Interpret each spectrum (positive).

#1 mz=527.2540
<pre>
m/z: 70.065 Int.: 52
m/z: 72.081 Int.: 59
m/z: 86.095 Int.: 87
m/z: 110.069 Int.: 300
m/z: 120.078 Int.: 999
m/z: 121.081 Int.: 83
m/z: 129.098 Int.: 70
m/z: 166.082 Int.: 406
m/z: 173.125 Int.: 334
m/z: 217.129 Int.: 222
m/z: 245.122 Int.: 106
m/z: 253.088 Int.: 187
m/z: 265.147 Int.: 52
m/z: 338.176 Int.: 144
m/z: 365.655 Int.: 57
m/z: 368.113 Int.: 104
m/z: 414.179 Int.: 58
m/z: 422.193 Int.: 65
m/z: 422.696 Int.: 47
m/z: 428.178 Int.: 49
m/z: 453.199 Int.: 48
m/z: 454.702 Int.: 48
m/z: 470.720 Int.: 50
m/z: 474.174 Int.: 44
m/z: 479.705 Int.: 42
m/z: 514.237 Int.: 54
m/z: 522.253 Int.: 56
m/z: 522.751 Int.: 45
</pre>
Small ions: 86.095 C5H12N+, 72.081 C4H10N+, 70.065 C4H8N+. It comes off at 4.2 min.

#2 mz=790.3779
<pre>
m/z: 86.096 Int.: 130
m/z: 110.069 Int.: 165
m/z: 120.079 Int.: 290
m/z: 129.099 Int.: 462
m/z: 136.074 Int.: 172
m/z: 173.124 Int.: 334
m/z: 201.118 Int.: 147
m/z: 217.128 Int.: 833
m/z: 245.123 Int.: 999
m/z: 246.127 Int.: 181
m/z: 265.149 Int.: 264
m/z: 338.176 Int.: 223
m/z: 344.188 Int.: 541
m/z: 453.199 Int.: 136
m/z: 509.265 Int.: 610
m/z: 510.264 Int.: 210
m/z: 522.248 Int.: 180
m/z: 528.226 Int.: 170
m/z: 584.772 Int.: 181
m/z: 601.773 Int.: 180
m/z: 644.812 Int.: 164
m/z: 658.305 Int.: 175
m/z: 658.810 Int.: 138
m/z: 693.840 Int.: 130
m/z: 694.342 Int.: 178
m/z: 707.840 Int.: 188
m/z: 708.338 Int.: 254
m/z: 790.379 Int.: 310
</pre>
Small ions: 86.096 C5H12N+. It comes off at 4.2 min.

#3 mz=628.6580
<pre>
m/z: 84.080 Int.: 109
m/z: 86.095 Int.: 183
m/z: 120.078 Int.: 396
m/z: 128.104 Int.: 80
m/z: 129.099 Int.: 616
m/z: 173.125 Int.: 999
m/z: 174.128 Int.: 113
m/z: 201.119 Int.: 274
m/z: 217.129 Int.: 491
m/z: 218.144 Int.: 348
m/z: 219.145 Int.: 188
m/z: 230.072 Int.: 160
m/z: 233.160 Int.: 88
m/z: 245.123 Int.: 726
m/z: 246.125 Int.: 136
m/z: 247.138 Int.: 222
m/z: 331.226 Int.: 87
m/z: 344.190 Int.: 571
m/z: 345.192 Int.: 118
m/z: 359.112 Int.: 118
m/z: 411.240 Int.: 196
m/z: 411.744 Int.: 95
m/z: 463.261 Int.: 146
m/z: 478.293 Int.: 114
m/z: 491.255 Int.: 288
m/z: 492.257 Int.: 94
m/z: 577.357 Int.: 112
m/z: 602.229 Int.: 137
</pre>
Small ions: 86.095 C5H12N+, 84.080 C5H10N+. Often a marker: 86.095 (leucine or isoleucine immonium); isomers are possible. It comes off at 4.2 min.

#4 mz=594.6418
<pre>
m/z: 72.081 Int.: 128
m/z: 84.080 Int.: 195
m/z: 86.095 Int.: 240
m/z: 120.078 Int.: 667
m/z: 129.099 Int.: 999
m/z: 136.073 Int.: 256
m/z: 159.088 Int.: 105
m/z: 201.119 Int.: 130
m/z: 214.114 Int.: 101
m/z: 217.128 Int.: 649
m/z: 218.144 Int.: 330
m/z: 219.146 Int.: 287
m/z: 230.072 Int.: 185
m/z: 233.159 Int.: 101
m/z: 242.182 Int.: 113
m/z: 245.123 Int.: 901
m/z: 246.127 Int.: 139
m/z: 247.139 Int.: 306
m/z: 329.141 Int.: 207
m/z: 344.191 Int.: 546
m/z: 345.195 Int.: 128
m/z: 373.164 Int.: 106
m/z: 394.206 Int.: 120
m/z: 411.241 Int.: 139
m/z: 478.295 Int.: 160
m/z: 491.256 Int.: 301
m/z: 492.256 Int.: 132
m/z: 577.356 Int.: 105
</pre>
Small ions: 84.080 C5H10N+, 72.081 C4H10N+. Often a marker: 84.080 (lysine or pipecolate immonium); isomers are possible. It comes off at 4.2 min.

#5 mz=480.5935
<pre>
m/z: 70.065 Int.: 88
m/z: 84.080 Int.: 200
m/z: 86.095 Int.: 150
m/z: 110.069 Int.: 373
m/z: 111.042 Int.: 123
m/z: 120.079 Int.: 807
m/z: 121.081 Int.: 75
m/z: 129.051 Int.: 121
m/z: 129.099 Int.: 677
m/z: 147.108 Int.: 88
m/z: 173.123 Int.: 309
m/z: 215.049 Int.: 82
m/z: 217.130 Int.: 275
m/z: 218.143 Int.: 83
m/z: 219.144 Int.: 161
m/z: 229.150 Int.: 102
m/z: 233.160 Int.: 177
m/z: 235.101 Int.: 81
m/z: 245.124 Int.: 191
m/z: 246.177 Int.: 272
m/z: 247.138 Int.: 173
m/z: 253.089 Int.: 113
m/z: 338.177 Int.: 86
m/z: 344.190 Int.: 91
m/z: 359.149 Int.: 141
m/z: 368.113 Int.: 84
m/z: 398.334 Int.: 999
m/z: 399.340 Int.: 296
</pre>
Small ions: 84.080 C5H10N+, 70.065 C4H8N+. Often a marker: 84.080 (lysine or pipecolate immonium); isomers are possible. It comes off at 4.2 min.

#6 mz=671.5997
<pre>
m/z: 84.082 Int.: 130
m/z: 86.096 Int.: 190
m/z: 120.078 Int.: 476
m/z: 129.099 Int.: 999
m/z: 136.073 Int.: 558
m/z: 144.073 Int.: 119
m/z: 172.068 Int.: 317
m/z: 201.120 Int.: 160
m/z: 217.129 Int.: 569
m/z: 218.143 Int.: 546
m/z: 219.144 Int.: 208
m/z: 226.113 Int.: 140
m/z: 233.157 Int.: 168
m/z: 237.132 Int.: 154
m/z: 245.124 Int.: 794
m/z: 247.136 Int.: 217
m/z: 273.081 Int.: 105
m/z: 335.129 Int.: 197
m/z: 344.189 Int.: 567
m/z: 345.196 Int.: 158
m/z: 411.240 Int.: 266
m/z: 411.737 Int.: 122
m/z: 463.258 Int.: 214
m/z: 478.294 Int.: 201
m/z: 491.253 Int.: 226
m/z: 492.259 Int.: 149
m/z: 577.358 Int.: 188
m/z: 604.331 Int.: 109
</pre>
Small ions: 86.096 C5H12N+, 84.082 C5H10N+. Often a marker: 86.096 (leucine or isoleucine immonium); isomers are possible. It comes off at 4.2 min.

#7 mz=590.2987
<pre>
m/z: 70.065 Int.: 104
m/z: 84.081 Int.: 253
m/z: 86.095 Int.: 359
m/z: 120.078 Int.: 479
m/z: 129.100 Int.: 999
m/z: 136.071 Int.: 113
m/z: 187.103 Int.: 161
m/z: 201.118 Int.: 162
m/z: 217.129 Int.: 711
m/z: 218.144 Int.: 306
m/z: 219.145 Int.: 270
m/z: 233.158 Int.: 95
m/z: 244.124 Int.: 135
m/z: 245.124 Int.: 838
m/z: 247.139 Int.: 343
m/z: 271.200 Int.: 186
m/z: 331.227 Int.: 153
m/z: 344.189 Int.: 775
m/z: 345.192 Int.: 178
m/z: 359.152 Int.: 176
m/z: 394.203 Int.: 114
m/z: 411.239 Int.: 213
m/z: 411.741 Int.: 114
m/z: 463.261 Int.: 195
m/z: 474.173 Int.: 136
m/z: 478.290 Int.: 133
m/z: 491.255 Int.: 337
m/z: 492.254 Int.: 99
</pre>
Small ions: 84.081 C5H10N+, 70.065 C4H8N+. Often a marker: 84.081 (lysine or pipecolate immonium); isomers are possible. It comes off at 4.2 min.

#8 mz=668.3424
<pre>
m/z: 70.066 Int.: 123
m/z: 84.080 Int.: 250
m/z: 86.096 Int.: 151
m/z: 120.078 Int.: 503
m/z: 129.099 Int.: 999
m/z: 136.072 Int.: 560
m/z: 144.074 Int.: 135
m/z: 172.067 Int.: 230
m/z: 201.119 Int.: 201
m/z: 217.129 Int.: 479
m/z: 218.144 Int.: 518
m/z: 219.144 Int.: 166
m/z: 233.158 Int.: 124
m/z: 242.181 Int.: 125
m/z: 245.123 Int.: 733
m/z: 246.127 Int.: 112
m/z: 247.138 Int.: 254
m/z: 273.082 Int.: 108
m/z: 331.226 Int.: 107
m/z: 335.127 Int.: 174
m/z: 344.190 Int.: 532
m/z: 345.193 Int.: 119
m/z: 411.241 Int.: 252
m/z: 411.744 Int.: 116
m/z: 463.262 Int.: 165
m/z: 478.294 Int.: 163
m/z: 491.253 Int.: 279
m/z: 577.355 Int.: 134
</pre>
Small ions: 86.096 C5H12N+, 84.080 C5H10N+, 70.066 C4H8N+. Often a marker: 86.096 (leucine or isoleucine immonium), 84.080 (lysine or pipecolate immonium); isomers are possible. It comes off at 4.2 min.

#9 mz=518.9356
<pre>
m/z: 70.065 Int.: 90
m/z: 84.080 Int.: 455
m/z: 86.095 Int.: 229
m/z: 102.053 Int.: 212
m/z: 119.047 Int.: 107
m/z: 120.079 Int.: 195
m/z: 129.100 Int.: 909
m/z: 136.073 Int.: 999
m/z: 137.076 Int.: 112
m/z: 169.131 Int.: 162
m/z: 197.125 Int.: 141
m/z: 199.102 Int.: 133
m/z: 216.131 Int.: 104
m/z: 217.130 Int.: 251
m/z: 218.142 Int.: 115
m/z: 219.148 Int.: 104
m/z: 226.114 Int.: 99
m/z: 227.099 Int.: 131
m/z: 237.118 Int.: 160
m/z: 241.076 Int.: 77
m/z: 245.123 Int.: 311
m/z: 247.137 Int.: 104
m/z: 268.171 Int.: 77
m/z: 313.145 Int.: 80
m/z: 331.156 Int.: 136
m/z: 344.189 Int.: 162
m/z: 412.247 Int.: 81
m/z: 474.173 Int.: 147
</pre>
Small ions: 86.095 C5H12N+, 84.080 C5H10N+, 70.065 C4H8N+. Often a marker: 86.095 (leucine or isoleucine immonium), 84.080 (lysine or pipecolate immonium); isomers are possible. It comes off at 4.3 min.

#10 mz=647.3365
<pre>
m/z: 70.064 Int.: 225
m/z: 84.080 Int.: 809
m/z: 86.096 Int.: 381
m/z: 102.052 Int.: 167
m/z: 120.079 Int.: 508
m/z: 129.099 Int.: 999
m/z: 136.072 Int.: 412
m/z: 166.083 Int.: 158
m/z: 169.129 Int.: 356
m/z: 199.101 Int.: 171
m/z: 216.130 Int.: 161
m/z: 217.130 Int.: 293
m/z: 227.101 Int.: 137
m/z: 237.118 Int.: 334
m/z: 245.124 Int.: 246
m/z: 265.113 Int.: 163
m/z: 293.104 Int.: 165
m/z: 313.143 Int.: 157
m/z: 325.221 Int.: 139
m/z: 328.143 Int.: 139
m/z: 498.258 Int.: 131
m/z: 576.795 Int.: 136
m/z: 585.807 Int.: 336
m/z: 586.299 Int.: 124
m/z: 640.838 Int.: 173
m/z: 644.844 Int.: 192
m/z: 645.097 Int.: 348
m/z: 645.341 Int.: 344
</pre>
Small ions: 86.096 C5H12N+, 84.080 C5H10N+, 70.064 C4H8N+. Often a marker: 86.096 (leucine or isoleucine immonium), 84.080 (lysine or pipecolate immonium), 70.064 (proline immonium); isomers are possible. It comes off at 4.3 min.

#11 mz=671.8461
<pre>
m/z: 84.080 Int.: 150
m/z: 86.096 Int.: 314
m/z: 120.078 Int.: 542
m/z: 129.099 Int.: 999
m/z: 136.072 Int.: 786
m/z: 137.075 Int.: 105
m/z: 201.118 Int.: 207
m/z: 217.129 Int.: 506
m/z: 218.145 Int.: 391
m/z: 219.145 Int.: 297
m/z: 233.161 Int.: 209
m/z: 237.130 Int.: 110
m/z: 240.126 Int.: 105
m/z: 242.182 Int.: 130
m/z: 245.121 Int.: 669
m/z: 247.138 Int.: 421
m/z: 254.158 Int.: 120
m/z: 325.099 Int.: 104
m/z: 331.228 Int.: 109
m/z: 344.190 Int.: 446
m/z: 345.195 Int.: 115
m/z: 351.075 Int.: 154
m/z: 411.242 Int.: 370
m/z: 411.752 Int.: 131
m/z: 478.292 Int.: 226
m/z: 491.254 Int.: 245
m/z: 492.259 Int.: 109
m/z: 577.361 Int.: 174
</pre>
Small ions: 86.096 C5H12N+, 84.080 C5H10N+. Often a marker: 86.096 (leucine or isoleucine immonium), 84.080 (lysine or pipecolate immonium); isomers are possible. It comes off at 4.3 min.

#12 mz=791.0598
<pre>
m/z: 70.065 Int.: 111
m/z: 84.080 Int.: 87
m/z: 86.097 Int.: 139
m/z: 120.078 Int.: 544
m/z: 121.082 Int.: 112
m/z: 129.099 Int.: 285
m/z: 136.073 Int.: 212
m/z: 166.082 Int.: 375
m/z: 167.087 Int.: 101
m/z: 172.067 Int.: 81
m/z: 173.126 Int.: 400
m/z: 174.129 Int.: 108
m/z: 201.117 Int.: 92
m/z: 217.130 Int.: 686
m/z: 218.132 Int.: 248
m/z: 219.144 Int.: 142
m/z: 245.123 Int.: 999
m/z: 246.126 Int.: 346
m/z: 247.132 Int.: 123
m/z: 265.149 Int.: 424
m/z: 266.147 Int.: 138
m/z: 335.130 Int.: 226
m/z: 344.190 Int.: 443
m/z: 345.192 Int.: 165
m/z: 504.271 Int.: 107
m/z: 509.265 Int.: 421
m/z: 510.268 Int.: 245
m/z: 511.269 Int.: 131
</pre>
Small ions: 86.097 C5H12N+, 84.080 C5H10N+, 70.065 C4H8N+. It comes off at 4.3 min.

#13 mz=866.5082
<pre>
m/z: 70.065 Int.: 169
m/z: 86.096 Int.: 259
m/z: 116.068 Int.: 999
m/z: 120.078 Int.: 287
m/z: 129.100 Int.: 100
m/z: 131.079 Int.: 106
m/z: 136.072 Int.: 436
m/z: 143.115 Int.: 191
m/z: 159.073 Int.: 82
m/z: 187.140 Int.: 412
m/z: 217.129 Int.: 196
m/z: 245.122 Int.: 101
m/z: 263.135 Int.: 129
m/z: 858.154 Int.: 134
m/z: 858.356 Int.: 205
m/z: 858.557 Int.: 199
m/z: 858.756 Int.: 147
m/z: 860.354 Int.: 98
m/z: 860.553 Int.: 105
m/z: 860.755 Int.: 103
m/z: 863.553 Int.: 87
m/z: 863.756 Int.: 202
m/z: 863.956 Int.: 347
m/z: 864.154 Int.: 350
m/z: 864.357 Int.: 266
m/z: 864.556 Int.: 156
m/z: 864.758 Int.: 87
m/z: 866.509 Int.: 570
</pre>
Small ions: 86.096 C5H12N+, 70.065 C4H8N+. Often a marker: 86.096 (leucine or isoleucine immonium), 70.065 (proline immonium); isomers are possible. It comes off at 4.3 min.

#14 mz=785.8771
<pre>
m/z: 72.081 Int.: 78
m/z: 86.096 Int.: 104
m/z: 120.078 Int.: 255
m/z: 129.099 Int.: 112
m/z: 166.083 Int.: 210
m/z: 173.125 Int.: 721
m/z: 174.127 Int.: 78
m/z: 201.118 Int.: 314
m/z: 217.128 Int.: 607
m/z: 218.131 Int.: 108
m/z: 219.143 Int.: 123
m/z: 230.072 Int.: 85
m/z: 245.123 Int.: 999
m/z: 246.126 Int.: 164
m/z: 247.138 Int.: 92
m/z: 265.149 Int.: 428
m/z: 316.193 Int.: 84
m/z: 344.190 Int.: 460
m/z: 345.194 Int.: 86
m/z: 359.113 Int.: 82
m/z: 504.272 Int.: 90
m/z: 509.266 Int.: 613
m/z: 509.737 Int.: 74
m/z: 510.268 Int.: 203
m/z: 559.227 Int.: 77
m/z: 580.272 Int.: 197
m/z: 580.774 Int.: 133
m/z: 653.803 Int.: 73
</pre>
Small ions: 86.096 C5H12N+, 72.081 C4H10N+. It comes off at 4.4 min.

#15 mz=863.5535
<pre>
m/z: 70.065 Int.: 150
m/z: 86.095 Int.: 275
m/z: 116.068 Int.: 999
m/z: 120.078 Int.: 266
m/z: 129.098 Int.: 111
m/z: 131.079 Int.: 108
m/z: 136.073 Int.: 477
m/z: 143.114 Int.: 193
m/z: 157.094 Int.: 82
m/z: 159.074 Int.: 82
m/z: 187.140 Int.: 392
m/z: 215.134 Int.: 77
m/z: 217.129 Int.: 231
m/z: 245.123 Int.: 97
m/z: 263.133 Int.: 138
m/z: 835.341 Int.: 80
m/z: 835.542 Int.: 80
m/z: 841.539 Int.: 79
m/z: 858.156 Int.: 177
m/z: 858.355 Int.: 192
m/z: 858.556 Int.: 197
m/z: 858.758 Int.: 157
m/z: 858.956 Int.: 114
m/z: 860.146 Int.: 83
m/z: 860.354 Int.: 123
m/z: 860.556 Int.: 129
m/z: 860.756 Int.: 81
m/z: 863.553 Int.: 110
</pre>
Small ions: 86.095 C5H12N+, 70.065 C4H8N+. Often a marker: 86.095 (leucine or isoleucine immonium), 70.065 (proline immonium); isomers are possible. It comes off at 4.4 min.

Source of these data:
Organism: Solanum tuberosum
MS platform: maXis
Preparation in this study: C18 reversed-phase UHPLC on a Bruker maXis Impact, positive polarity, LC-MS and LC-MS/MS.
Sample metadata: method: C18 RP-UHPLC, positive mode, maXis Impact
Dataset: Food potato 2018
MassIVE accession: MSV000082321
